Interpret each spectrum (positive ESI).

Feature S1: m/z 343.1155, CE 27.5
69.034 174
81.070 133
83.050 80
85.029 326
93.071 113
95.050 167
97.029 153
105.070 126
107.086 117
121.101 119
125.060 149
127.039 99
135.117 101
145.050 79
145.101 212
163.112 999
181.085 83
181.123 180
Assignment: By mass alone: 163.112 C11H15O+, 145.101 C11H13+, 145.050 C6H9O4+, 135.117 C10H15+, 127.039 C6H7O3+, 125.060 C7H9O2+, 121.101 C9H13+, 107.086 C8H11+, 105.070 C8H9+, 83.050 C5H7O+, 81.070 C6H9+. Formula: undetermined. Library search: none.

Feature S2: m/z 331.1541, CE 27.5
91.055 344 C7H7+
98.985 999
109.065 139 C7H9O+
119.049 145 C8H7O+
129.070 179 C10H9+
137.060 685 C8H9O2+
151.075 880 C9H11O2+
163.076 236 C10H11O2+
167.086 193 C13H11+
169.050 159 C8H9O4+
189.091 306 C12H13O2+
195.080 216 C14H11O+
227.107 233 C15H15O2+
253.123 135 C17H17O2+ (loss of C2H6O3)
255.102 264 C16H15O3+ (loss of C3H8O2)
285.111 168
287.128 392 C17H19O4+ (loss of C2H4O)
313.145 138
Assignment: Likely formula C19H22O5 ([M+H]+, ion C19H23O5+). Confidence 0.85.

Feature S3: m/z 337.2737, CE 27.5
55.055 353 C4H7+
57.034 238 C3H5O+
67.055 846 C5H7+
69.071 481 C5H9+
79.055 208 C6H7+
81.071 779 C6H9+
83.086 211 C6H11+
91.055 143 C7H7+
93.070 203 C7H9+
95.086 586 C7H11+
97.102 125 C7H13+
105.070 93 C8H9+
107.086 105 C8H11+
109.102 233 C8H13+
119.086 91 C9H11+
123.117 88 C9H15+
251.003 297
337.274 999 precursor
Assignment: Likely the lipid MG 18:2 (C21H38O4, [M+H-H2O]+). Confidence 0.70.

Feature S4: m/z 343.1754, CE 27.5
69.034 158 C4H5O+
81.071 125 C6H9+
85.029 350 C4H5O2+
93.071 119 C7H9+
95.050 198 C6H7O+
97.029 115 C5H5O2+
105.070 124 C8H9+
107.086 133 C8H11+
121.076 113
121.102 243 C9H13+
125.060 132 C7H9O2+
135.117 84 C10H15+
137.059 104 C8H9O2+
145.101 205 C11H13+
163.112 999 C11H15O+
181.084 225
181.122 145 C11H17O2+
311.128 93
Assignment: Likely formula C17H26O7 ([M+H]+, ion C17H27O7+). Confidence 0.74.
Structure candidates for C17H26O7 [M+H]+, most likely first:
0.13 Jasmolone glucoside, CCC=CCC1=C(C)C(OC2OC(CO)C(O)C(O)C2O)CC1=O
0.87 other

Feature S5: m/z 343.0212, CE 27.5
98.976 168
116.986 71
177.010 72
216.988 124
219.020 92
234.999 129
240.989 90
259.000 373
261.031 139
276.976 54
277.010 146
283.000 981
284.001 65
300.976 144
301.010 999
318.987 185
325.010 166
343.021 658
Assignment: Reads as metal adduct ion. Confidence 0.54.

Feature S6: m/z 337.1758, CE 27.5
56.966 64
72.082 206 C4H10N+
84.081 104 C5H10N+
89.039 55 C7H5+
117.034 275 C8H5O+
127.039 35
144.102 118 C7H14NO2+
145.028 760 C9H5O2+
149.060 90 C9H9O2+
153.018 106 C7H5O4+
161.129 213 C7H17N2O2+
163.039 46 C9H7O3+
177.055 999 C10H9O3+
235.024 58
248.128 44 C14H18NO3+ (loss of C3H7NO2)
277.034 87
303.014 50
337.175 398 precursor
Assignment: Likely formula C17H24N2O5 ([M+H]+, ion C17H25N2O5+). Confidence 0.87.
Structure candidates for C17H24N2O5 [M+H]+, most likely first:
0.09 CNC(CCCCNC(=O)C=Cc1ccc(O)c(OC)c1)C(=O)O (in silico)
0.06 CNCCCCC(NC(=O)C=Cc1ccc(O)c(OC)c1)C(=O)O (in silico)
0.85 other

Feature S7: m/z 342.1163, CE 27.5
56.965 16
69.034 13
70.066 15
85.029 23
110.072 17
127.039 21
138.055 28
140.107 14
141.110 12
153.018 23
180.063 999 C7H11NNaO3+
198.969 18
210.135 14
215.971 13
216.980 14
318.981 14
324.236 20
342.117 274 precursor
Assignment: Best ion formula, uncertain: C13H21NNaO8+. Confidence 0.57.

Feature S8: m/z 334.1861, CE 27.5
55.019 12
55.055 14
58.030 26
69.034 17
81.071 13
84.081 31
85.029 29
95.086 12
97.102 14
112.076 431 C6H10NO+
126.128 10
128.107 11
154.123 28
172.076 10
172.133 999 C9H18NO2+
334.185 11 precursor
Assignment: Best ion formula, uncertain: C15H28NO7+. Confidence 0.73.

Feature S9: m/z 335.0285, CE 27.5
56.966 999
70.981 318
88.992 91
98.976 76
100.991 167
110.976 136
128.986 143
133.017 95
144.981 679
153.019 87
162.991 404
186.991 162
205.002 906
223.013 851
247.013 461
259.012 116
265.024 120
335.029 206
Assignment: Reads as metal adduct ion. Confidence 0.90.

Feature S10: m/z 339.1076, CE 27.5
69.034 93 C4H5O+
81.034 88 C5H5O+
85.029 31
89.039 76 C7H5+
97.029 12
99.045 13
109.029 32
117.034 229 C8H5O+
127.039 43 C6H7O3+
134.036 18
135.044 12
145.028 566 C9H5O2+
149.060 86 C9H9O2+
177.055 999 C10H9O3+
178.058 14
195.066 15
307.095 11
321.097 96 C16H17O7+ (loss of H2O)
Assignment: Tentatively HY-N2723, COc1cc(C=CC(=O)OCC2OC(O)C(O)C(O)C2O)ccc1O or a related isomer (C16H20O9, [M+H-H2O]+). Likely class: Cinnamic acids and derivatives. Confidence 0.51.
Structure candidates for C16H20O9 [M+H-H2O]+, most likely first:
0.19 HY-N2723, COc1cc(C=CC(=O)OCC2OC(O)C(O)C(O)C2O)ccc1O
0.14 Feruloyl Hexoside, COc1cc(C=CC(=O)OC2OC(CO)C(O)C(O)C2O)ccc1O
0.67 other

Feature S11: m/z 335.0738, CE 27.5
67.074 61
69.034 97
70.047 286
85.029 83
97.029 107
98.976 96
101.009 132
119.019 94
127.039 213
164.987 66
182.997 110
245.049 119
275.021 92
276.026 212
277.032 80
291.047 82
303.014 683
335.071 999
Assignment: By mass alone: 127.039 C6H7O3+, 85.029 C4H5O2+. Formula: undetermined. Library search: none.

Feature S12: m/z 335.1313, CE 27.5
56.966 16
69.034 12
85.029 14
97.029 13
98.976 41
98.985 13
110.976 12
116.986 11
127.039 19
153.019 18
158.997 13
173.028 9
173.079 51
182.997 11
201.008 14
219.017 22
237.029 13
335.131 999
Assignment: Losses from the precursor: C6H10O5 to 173.079. By mass alone: 127.039 C6H7O3+, 97.029 C5H5O2+, 85.029 C4H5O2+. Formula: undetermined. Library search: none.

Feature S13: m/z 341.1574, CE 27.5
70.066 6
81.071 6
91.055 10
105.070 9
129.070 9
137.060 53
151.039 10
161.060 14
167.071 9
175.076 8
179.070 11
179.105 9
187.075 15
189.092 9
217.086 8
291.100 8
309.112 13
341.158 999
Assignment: Losses from the precursor: C6H10O5 to 179.105. By mass alone: 137.060 C8H9O2+, 129.070 C10H9+, 105.070 C8H9+, 91.055 C7H7+. Possible markers: 91.055 (benzyl or tropylium). Formula: undetermined. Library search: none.

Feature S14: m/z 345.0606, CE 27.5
201.054 32 C12H9O3+
203.034 22 C11H7O4+
214.026 29
229.049 29 C13H9O4+
231.029 43 C12H7O5+
242.021 67
259.024 38 C13H7O6+ (loss of C4H6O2)
269.008 31
270.016 39
285.039 115 C15H9O6+ (loss of C2H4O2)
287.019 83
299.019 23
313.034 332 C16H9O7+ (loss of CH4O)
314.042 36 C16H10O7+•
315.013 244
329.030 40 C16H9O8+ (loss of CH4)
330.037 320 C16H10O8+•
345.060 999 precursor
Assignment: Tentatively COc1cc2c(=O)oc3c(OC)c(O)cc4c(=O)oc(c1OC)c2c34 or a related isomer (C17H12O8, [M+H]+). Confidence 0.50.
Structure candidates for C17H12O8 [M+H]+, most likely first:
0.37 COc1cc2c(=O)oc3c(OC)c(O)cc4c(=O)oc(c1OC)c2c34
0.13 COc1c(OC)c2oc(=O)c3cc(O)c(O)c4oc(=O)c(c1C)c2c43
0.10 COc1cc2c(=O)oc3c(OC)c(OC)cc4c(=O)oc(c1O)c2c34
0.03 COc1cc2oc(=O)c3c(OC)c(O)cc4oc(=O)c(c1OC)c2c43
0.37 other

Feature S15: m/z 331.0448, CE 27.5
98.985 85
217.013 22
270.015 22
271.024 42
272.031 29
273.003 113
285.003 28
287.019 61
298.010 25
299.019 29
299.091 40
300.026 93 C15H8O7+•
300.998 304
302.005 20
313.035 23 C16H9O7+ (loss of H2O)
315.014 64
316.021 489 C15H8O8+•
331.045 999 precursor
Assignment: Tentatively 3,4'-Di-O-methylellagic acid, COc1cc2c(=O)oc3c(OC)c(O)cc4c(=O)oc(c1O)c2c34 or a related isomer (C16H10O8, [M+H]+). Confidence 0.51.
Structure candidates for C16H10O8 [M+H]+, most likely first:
0.16 2,3-Di-O-methylellagic acid, COc1cc2c(=O)oc3c(O)c(O)cc4c(=O)oc(c1OC)c2c34
0.14 3,4'-Di-O-methylellagic acid, COc1cc2c(=O)oc3c(OC)c(O)cc4c(=O)oc(c1O)c2c34
0.07 COc1c(O)cc2c(=O)oc3c(OC)c(O)cc4c(=O)oc1c2c34
0.05 COc1cc(=O)c2oc(O)c3c(OC)cc(=O)c4oc(O)c1c2c34
0.04 COc1c(O)cc2oc3cc(O)c(OC)c4c(=O)oc(=O)c1c2c34
0.54 other

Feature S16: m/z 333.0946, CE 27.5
56.966 14
67.055 15
69.034 16
81.034 28 C5H5O+
83.050 16
91.055 20
95.086 15
98.985 47
105.071 28 C8H9+
119.086 17
121.065 16
131.049 20
137.060 23
167.070 36 C9H11O3+
171.042 134 C9H8NaO2+
185.042 691 C6H10NaO5+
327.702 16
333.095 999 precursor
Assignment: Tentatively 1-O-trans-cinnamoyl-beta-D-glucopyranose, O=C(C=Cc1ccccc1)OC1OC(CO)C(O)C(O)C1O or a related isomer (C15H18O7, [M+Na]+). Confidence 0.55.
Structure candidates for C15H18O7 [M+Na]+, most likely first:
0.55 1-O-trans-cinnamoyl-beta-D-glucopyranose, O=C(C=Cc1ccccc1)OC1OC(CO)C(O)C(O)C1O
0.45 other

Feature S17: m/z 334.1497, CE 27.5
55.055 87 C4H7+
69.034 83 C4H5O+
79.055 50 C6H7+
81.071 221 C6H9+
82.066 65 C5H8N+
83.086 69 C6H11+
85.029 203 C4H5O2+
97.029 62 C5H5O2+
109.065 185 C7H9O+
112.076 248 C6H10NO+
124.112 166 C8H14N+
126.092 496 C7H12NO+
127.076 182 C7H11O2+
154.086 588 C8H12NO2+
155.070 338 C8H11O3+
172.097 999 C8H14NO3+
172.133 535 C9H18NO2+
184.133 159 C10H18NO2+
Assignment: Likely formula C14H23NO8 ([M+H]+, ion C14H24NO8+). Confidence 0.74.

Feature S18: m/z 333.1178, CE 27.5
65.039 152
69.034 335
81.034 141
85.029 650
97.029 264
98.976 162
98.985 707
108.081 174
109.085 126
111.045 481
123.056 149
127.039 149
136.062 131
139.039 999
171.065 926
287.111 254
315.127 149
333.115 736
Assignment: Losses from the precursor: C6H10O5 to 171.065. By mass alone: 171.065 C8H11O4+, 139.039 C7H7O3+, 136.062 C5H6N5+, 127.039 C6H7O3+, 123.056 C6H7N2O+, 111.045 C6H7O2+, 108.081 C7H10N+, 97.029 C5H5O2+, 85.029 C4H5O2+, 81.034 C5H5O+. Formula: undetermined. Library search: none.

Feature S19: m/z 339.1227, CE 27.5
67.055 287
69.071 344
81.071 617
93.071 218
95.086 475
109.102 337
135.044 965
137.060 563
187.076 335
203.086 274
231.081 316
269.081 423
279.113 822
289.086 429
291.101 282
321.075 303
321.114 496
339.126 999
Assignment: By mass alone: 137.060 C8H9O2+, 109.102 C8H13+, 95.086 C7H11+, 93.071 C7H9+. Formula: undetermined. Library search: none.

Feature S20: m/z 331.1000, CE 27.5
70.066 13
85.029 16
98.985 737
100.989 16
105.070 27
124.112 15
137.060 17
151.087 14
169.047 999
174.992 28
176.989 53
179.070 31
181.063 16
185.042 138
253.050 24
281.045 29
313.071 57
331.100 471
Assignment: Losses from the precursor: C6H10O4 to 185.042, C6H10O5 to 169.047. Candidate ion formulas, none certain: C12H20NaO9+ (64% of fragment height). If right, neutral C12H20O9, [M+Na]+. Assuming C12H20NaO9+: peaks explained: 185.042 C6H10NaO5+, 169.047 C6H10NaO4+. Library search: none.

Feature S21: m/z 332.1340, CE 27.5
61.029 19
67.055 26
69.034 62 C4H5O+
81.034 22
85.029 80 C4H5O2+
87.045 17
97.029 31
106.066 48 C7H8N+
108.081 999 C7H10N+
123.068 28
124.076 173 C7H10NO+
134.060 98 C8H8NO+
136.076 145 C8H10NO+
152.071 676 C8H10NO2+
154.086 18
170.081 76 C8H12NO3+
314.123 373 C14H20NO7+ (loss of H2O)
332.134 546 precursor
Assignment: Tentatively Pyridoxine + O-Hex, Cc1ncc(COC2OC(CO)C(O)C(O)C2O)c(CO)c1O or a related isomer (C14H21NO8, [M+H]+). Confidence 0.68.
Structure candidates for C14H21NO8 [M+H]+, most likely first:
0.24 Pyridoxine + O-Hex, Cc1ncc(COC2OC(CO)C(O)C(O)C2O)c(CO)c1O
0.06 Cc1ncc(COCC2OC(O)C(O)C(O)C2O)c(CO)c1O
0.04 Cc1ncc(COC2(CO)OC(CO)C(O)C2O)c(CO)c1O
0.66 other

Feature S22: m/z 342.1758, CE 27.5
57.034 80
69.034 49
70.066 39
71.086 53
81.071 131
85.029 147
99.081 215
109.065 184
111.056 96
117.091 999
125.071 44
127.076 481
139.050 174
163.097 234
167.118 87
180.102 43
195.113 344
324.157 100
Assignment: By mass alone: 167.118 C9H15N2O+, 163.097 C7H15O4+, 139.050 C6H7N2O2+, 127.076 C7H11O2+, 117.091 C6H13O2+, 111.056 C5H7N2O+, 109.065 C7H9O+, 99.081 C6H11O+. Formula: undetermined. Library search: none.

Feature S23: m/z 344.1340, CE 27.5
57.034 13
61.029 12
69.034 33
70.998 16
85.029 168 C4H5O2+
88.040 18
91.055 62 C7H7+
97.029 37
109.029 14
119.049 194 C8H7O+
123.044 23
127.039 26
145.050 29
147.044 999 C9H7O2+
165.055 512 C9H9O3+
180.087 11
344.136 15 precursor
Assignment: Tentatively Coumaroyl Hexoside, O=C(C=Cc1ccc(O)cc1)OC1OC(CO)C(O)C(O)C1O or a related isomer (C15H18O8, [M+NH4]+). Likely class: Cinnamic acids and derivatives. Confidence 0.55.
Structure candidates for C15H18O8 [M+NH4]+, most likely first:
0.55 Coumaroyl Hexoside, O=C(C=Cc1ccc(O)cc1)OC1OC(CO)C(O)C(O)C1O
0.05 O=C(C=Cc1ccccc1O)OC1OC(CO)C(O)C(O)C1O
0.04 O=C(C=Cc1ccc(O)cc1)OCC1OC(O)C(O)C(O)C1O
0.04 O=C(O)C=Cc1ccc(OC2OC(CO)C(O)C(O)C2O)cc1
0.32 other

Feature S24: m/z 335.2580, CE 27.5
55.055 274 C4H7+
57.034 239 C3H5O+
67.055 999 C5H7+
69.071 248 C5H9+
79.055 498 C6H7+
81.071 848 C6H9+
91.055 283 C7H7+
93.071 548 C7H9+
95.086 710 C7H11+
105.070 191 C8H9+
107.086 299 C8H11+
109.102 244 C8H13+
119.086 154 C9H11+
121.102 226 C9H13+
131.086 103 C10H11+
133.101 126 C10H13+
135.117 138 C10H15+
335.258 957 precursor
Assignment: Tentatively the lipid MG 18:3 (C21H36O4, [M+H-H2O]+). Confidence 0.60.

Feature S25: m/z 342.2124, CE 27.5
55.055 107 C4H7+
57.034 19
57.071 143 C4H9+
61.029 27
69.035 49 C4H5O+
81.034 30
83.086 36
85.029 181 C4H5O2+
85.891 13
89.060 437 C4H9O2+
97.029 57 C5H5O2+
101.097 189 C6H13O+
107.071 424 C4H11O3+
109.029 17
137.060 17
145.050 22
145.122 14
163.133 999 C8H19O3+
Assignment: Likely CCCCOCCOCCOC1OC(CO)C(O)C(O)C1O or a close isomer (C14H28O8, [M+NH4]+). Likely class: Organooxygen compounds. Confidence 0.74.
Structure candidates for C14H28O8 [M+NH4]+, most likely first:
0.74 CCCCOCCOCCOC1OC(CO)C(O)C(O)C1O
0.26 other

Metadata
Organism listed for the study: Punica granatum
Instrument: Q Exactive
Data set: Reference metabolome of Punica granatum, several tissues, redundant spectra removed
